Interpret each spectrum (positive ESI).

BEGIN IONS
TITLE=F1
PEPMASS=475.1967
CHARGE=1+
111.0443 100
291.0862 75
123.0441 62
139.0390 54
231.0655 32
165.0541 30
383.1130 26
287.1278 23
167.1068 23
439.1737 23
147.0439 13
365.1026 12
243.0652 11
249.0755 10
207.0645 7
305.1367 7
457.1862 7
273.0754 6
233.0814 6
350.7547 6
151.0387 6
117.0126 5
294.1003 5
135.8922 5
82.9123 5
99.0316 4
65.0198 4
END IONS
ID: Best ion formula, uncertain: C25H31O9+. (p = 0.53). tR 6.0 min.
Annotated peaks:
m/z 457.1862 C25H29O8+ (loss of H2O)
m/z 291.0862 C15H15O6+ (loss of C10H16O3)
m/z 287.1278 C17H19O4+ (loss of C8H12O5)
m/z 273.0754 C15H13O5+
m/z 249.0755 C13H13O5+
m/z 243.0652 C14H11O4+
m/z 233.0814 C13H13O4+
m/z 231.0655 C13H11O4+
m/z 167.1068 C10H15O2+
m/z 165.0541 C9H9O3+
m/z 151.0387 C8H7O3+
m/z 147.0439 C9H7O2+
m/z 139.0390 C7H7O3+
m/z 123.0441 C7H7O2+
m/z 111.0443 C6H7O2+

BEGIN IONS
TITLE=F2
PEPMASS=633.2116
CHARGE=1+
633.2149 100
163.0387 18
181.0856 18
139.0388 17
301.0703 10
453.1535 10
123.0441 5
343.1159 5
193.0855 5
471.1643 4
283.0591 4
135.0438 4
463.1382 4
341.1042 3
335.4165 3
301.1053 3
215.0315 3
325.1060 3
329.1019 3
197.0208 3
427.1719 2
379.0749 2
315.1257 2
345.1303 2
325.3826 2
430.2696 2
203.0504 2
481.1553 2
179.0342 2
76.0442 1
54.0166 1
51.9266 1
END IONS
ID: Formula candidates: C24H38N2NaO16+ (score 0.55, explains 96%). The first would be C24H38N2O16 as [M+Na]+. If C24H38N2NaO16+: assigned ions: 463.1382 C12H28N2NaO15+, 379.0749 C14H16N2NaO9+, 343.1159 C17H20NaO6+, 329.1019 C18H17O6+, 301.1053 C15H18NaO5+, 301.0703 C16H13O6+, 215.0315 C10H8NaO4+, 197.0208 C10H6NaO3+, 193.0855 C11H13O3+, 181.0856 C10H13O3+, 179.0342 C9H7O4+, 163.0387 C9H7O3+, 139.0388 C7H7O3+, 135.0438 C8H7O2+, 123.0441 C7H7O2+. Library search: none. tR 5.4 min.

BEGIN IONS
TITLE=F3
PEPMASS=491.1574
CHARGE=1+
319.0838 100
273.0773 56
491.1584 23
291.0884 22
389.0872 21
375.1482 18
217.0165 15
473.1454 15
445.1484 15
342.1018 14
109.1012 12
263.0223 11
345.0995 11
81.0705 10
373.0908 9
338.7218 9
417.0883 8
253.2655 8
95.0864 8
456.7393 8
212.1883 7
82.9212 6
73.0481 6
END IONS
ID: Losses from the precursor: C6H10O4 to 345.0995. Small ions: 109.1012 C8H13+, 81.0705 C6H9+. Formula candidates: C25H23N4O7+ (score 0.10, explains 74%). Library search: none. tR 7.6 min.

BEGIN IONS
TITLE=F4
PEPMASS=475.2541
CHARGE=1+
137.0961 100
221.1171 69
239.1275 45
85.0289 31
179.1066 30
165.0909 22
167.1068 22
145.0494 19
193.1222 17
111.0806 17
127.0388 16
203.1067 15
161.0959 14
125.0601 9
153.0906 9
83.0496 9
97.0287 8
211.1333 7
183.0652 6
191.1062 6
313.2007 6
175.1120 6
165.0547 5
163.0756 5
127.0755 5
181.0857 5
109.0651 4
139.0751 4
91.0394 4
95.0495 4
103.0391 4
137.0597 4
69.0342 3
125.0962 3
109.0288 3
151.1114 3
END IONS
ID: Formula candidates: C23H39O10+ (score 0.89, explains 100%). If C23H39O10+: peaks explained: 313.2007 C17H29O5+, 239.1275 C13H19O4+, 221.1171 C13H17O3+, 211.1333 C12H19O3+, 203.1067 C13H15O2+, 193.1222 C12H17O2+, 191.1062 C12H15O2+, 183.0652 C9H11O4+, 181.0857 C10H13O3+, 179.1066 C11H15O2+, 175.1120 C12H15O+, 167.1068 C10H15O2+, 165.0909 C10H13O2+, 165.0547 C9H9O3+, 163.0756 C10H11O2+, 161.0959 C11H13O+, 153.0906 C9H13O2+, 145.0494 C6H9O4+, 137.0961 C9H13O+, 127.0755 C7H11O2+, 127.0388 C6H7O3+, 125.0601 C7H9O2+, 111.0806 C7H11O+, 109.0651 C7H9O+, 97.0287 C5H5O2+, 85.0289 C4H5O2+, 83.0496 C5H7O+. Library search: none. tR 6.1 min.

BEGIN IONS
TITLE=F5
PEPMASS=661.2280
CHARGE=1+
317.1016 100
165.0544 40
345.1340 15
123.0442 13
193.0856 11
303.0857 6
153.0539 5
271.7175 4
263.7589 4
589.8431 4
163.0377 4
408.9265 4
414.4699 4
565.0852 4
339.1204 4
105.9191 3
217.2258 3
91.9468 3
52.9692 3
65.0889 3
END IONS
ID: Best ion formula, uncertain: C36H37O12+. Another ion of the same compound would help confirm this. (p = 0.73). tR 5.4 min.
Annotated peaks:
m/z 345.1340 C19H21O6+
m/z 317.1016 C17H17O6+
m/z 303.0857 C16H15O6+
m/z 193.0856 C11H13O3+
m/z 165.0544 C9H9O3+
m/z 153.0539 C8H9O3+
m/z 123.0442 C7H7O2+

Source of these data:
Organism or sample type: Vaccinium macrocarpon
MS platform: Orbitrap Fusion
Study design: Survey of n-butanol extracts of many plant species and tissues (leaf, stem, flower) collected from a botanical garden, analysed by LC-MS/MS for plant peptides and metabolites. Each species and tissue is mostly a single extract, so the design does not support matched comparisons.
Setting: botanical garden, adult live plants
Material: flower
Title: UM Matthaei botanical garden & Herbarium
Keywords: Plant peptides
Repository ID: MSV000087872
